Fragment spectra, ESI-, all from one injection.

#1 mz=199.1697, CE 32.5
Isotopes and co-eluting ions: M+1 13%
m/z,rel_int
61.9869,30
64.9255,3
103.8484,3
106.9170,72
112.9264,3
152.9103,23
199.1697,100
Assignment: Best ion formula, uncertain: C12H23O2-. Some main peaks are unassigned, so the spectrum may be mixed. Retention time: 147 s.

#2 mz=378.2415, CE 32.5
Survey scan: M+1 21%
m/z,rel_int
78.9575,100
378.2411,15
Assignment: Composition C18H37NO5P-; not identified further. Some main peaks are unassigned, so the spectrum may be mixed. Retention time: 151 s.

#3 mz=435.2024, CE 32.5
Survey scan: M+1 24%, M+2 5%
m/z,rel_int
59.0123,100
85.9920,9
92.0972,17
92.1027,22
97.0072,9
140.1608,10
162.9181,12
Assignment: Best ion formula, uncertain: C23H31O8-. Some main peaks are unassigned, so the spectrum may be mixed. Retention time: 156 s.

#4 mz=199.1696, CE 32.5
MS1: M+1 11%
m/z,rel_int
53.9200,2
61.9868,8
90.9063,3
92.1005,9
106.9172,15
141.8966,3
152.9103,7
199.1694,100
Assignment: Best ion formula, uncertain: C12H23O2-. Retention time: 157 s.

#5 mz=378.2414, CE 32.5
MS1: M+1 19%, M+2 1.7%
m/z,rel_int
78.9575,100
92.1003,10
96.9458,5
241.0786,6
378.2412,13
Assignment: Composition C18H37NO5P-; not identified further. Some main peaks are unassigned, so the spectrum may be mixed. Retention time: 160 s.

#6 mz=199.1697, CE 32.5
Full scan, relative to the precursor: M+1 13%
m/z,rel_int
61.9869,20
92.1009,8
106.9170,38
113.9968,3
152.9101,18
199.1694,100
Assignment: Best ion formula, uncertain: C12H23O2-. Retention time: 166 s.

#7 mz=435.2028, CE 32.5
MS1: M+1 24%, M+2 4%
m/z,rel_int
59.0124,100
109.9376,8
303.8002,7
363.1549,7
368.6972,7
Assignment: Best ion formula, uncertain: C23H31O8-. Retention time: 173 s.

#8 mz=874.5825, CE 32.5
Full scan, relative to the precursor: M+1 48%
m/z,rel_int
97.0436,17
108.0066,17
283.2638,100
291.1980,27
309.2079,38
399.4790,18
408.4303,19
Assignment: Ion C46H85NO12P-, likely [M+CH3COO]- of C44H82NO10P; structure open. Likely class: Glycerophospholipids. A better scan would help confirm this. Retention time: 180 s.
Annotated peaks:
  283.2638 C18H35O2-
  291.1980 C21H25N-•
  309.2079 C21H27NO-•

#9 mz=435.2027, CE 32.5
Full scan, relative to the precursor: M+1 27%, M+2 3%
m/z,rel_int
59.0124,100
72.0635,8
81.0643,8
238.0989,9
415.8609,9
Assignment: Composition C23H31O8-; not identified further. A better scan would help confirm this. Retention time: 182 s.

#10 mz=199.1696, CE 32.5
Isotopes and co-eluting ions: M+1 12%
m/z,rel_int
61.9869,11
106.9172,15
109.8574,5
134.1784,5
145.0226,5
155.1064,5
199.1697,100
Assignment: Best ion formula, uncertain: C12H23O2-. Retention time: 187 s.

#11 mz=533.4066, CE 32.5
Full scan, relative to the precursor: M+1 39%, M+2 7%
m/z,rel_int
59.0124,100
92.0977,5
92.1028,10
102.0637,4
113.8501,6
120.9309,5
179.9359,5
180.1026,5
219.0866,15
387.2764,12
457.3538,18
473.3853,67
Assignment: Candidate ion formulas, none certain: C30H53N4O4- (60% of fragment height). Retention time: 192 s.

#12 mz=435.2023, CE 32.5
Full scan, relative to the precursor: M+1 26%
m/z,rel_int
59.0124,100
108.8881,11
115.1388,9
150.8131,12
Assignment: Ion C23H31O8-, likely [M-H]- of C23H32O8; structure open. Retention time: 194 s.

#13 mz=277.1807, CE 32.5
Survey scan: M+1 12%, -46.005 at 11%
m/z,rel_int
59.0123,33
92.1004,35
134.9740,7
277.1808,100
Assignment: Best ion formula, uncertain: C17H25O3-. Retention time: 203 s.

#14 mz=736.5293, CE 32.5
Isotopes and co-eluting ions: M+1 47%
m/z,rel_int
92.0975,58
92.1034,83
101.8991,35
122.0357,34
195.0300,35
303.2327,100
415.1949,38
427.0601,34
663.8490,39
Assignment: A weak lead: PC O-34:5, C42H76NO7P, [M-H]-. Some main peaks are unassigned, so the spectrum may be mixed. Retention time: 208 s.

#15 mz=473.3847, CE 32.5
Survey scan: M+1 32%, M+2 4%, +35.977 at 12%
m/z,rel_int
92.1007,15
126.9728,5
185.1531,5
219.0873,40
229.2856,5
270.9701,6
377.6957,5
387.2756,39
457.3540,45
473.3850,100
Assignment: Candidate ion formulas, none certain: C28H49N4O2- (62% of fragment height). Retention time: 208 s.

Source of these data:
Source: Homo sapiens
Instrument: Thermo Q Exactive Orbitrap
Preparation in this study: 10 million reticulocytes extracted in cold MeOH:MeCN:H2O (5:3:2); UHPLC-MS on Thermo Q Exactive, positive and negative polarity, metabolomics and lipidomics; LipidSearch for lipids.
Extract: MeOH:MeCN:H2O (5:3:2)
Method: lipidomics, negative mode
Material: cultured CD34+-derived reticulocytes
Project: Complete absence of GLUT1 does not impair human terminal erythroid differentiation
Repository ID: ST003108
